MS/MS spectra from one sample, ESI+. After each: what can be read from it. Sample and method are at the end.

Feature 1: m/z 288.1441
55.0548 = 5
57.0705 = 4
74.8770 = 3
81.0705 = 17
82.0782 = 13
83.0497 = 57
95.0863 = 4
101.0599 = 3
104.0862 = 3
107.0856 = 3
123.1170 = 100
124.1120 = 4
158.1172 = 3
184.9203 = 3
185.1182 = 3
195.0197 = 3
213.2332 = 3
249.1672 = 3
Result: Assigned ions: 124.1120 C8H14N+, 123.1170 C9H15+, 83.0497 C5H7O+, 81.0705 C6H9+, 55.0548 C4H7+. Best ion formula, uncertain: C13H22NO6+. (p = 0.51). Observed at 4.5 min.

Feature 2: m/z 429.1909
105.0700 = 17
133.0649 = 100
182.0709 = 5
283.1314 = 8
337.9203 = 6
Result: Best ion formula, uncertain: C24H29O7+. (p = 0.87). Observed at 4.0 min.

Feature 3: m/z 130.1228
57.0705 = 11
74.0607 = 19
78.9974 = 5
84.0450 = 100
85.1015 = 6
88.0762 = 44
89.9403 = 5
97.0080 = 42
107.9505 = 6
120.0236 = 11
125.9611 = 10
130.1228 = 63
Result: Fragments: 88.0762 C4H10NO+, 85.1015 C6H13+, 74.0607 C3H8NO+, 57.0705 C4H9+. Ion formula C7H16NO+; adduct and structure open. Observed at 2.7 min.

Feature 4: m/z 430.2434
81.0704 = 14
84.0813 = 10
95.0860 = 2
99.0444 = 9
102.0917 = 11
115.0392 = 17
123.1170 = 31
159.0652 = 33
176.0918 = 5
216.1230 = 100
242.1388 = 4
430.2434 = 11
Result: Tentatively COC(=O)CCC(=O)OCCN1C(C)(C)CC(OC(=O)CCC(=O)OC)CC1(C)C (C21H35NO8, [M+H]+). Likely class: Carboxylic acids and derivatives. (p = 0.59). Observed at 2.2 min.
Ranked candidates for C21H35NO8 [M+H]+: COC(=O)CCC(=O)OCCN1C(C)(C)CC(OC(=O)CCC(=O)OC)CC1(C)C: 0.59; not listed: 0.41

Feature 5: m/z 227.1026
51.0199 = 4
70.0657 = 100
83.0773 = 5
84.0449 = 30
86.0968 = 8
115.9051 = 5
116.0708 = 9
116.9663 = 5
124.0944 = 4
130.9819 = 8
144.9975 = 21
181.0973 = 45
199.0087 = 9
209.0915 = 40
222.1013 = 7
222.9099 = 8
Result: [M+H]+ of C10H14N2O4; a weak lead is PyroGlu-Pro, O=C1CCC(C(=O)N2CCCC2C(=O)O)N1 or something close to it. This scan alone may not settle the call. (p = 0.54). Observed at 0.5 min.
Ranked candidates: PyroGlu-Pro, O=C1CCC(C(=O)N2CCCC2C(=O)O)N1 as [M+H]+: 0.54; Glu-Pro, NC(CCC(=O)O)C(=O)N1CCCC1C(=O)O as [M+H-H2O]+: 0.06; not listed: 0.40

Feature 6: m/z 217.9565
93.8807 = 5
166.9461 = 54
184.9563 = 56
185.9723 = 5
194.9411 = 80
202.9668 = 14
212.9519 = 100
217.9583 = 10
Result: Reads as inorganic or metal-containing ion. (p = 0.80). Observed at 2.9 min.

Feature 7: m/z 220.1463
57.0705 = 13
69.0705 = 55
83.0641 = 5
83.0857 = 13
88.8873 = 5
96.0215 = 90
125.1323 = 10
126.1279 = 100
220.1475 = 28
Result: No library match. No confident formula. Low-mass fragments fit 126.1279 C8H16N+, 83.0857 C6H11+, 69.0705 C5H9+. Observed at 4.2 min.

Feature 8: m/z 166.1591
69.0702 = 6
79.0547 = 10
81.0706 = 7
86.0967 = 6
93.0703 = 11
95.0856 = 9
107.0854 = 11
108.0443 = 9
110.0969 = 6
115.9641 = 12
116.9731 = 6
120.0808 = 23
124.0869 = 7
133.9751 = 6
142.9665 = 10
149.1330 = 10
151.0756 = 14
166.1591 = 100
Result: Fragments: 149.1330 C11H17+, 107.0854 C8H11+, 93.0703 C7H9+, 79.0547 C6H7+. Best ion formula, uncertain: C11H20N+. Possibly formed in the source. Observed at 3.6 min.

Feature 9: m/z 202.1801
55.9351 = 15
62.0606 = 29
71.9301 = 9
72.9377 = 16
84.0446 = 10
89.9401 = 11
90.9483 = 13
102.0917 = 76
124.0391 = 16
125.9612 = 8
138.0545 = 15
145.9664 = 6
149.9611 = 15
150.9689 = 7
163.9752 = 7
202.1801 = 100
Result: Likely 4-Hydroxy-1-(2-hydroxyethyl)-2,2,6,6-tetramethylpiperidine, CC1(C)CC(O)CC(C)(C)N1CCO or a close isomer (C11H23NO2, [M+H]+). Observed at 0.4 min.

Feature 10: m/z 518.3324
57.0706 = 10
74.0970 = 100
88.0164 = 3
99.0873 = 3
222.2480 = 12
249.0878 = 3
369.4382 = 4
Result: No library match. Formula candidates: C26H48NO9+ 0.30. Low-mass fragments fit 74.0970 C4H12N+. Observed at 4.2 min.

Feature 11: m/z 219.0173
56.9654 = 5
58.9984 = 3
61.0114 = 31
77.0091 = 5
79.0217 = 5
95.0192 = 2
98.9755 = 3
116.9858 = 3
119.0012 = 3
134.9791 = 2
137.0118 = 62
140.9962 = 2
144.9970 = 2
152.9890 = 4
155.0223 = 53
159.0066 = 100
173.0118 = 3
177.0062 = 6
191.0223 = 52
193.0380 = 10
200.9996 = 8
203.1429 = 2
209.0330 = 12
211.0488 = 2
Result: Likely calcium adduct ion: CaC5H8N4O2Na+. (p = 0.56). Observed at 0.3 min.

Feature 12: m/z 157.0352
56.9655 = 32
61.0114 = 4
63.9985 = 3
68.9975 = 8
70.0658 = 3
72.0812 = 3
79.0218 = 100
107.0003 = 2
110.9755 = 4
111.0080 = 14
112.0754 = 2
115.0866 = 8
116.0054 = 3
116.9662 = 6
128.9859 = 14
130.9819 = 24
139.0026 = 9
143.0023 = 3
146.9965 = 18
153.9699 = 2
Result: Best ion formula, uncertain: C4H13O2S2+. Some main peaks are unassigned, so the spectrum may be mixed. Observed at 0.4 min.

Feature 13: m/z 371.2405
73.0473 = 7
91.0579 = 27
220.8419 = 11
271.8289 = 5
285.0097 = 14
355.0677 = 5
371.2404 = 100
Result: Reads as siloxane background ion. (p = 0.95). Observed at 3.7 min.

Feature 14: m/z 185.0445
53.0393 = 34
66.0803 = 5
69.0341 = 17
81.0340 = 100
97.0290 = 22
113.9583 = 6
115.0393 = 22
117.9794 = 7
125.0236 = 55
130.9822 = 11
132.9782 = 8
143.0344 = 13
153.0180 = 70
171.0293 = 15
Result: Assigned ions: 153.0180 C7H5O4+, 125.0236 C6H5O3+, 81.0340 C5H5O+. Ion C8H9O5+, likely [M+H]+ of C8H8O5; structure open. (p = 0.81). Observed at 0.6 min.

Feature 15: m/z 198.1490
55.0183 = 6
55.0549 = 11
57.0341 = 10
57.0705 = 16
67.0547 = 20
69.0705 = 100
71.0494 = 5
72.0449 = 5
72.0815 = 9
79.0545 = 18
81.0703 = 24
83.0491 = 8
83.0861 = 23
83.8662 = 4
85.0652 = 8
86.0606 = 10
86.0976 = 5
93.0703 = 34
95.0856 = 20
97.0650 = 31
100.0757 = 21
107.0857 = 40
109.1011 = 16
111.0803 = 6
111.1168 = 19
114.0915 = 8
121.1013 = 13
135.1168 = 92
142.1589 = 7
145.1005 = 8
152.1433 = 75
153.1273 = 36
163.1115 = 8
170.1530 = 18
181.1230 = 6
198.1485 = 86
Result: Best ion formula, uncertain: C11H20NO2+. (p = 0.72). Observed at 3.1 min.

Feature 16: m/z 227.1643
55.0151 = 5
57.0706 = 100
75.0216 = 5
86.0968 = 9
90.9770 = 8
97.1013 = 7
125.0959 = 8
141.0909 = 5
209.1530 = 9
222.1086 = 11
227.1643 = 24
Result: Fragment formulas: 125.0959 C8H13O+, 97.1013 C7H13+, 57.0706 C4H9+. Ion C13H23O3+, likely [M+H]+ of C13H22O3; structure open. (p = 0.76). Observed at 4.5 min.

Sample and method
Listed for the study as a whole: Botrytis cinerea, Bacillus subtilis
Acquired on: Q Exactive HF
Method: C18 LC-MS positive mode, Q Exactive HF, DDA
Study: Botrytis-Bacillus - Interaction
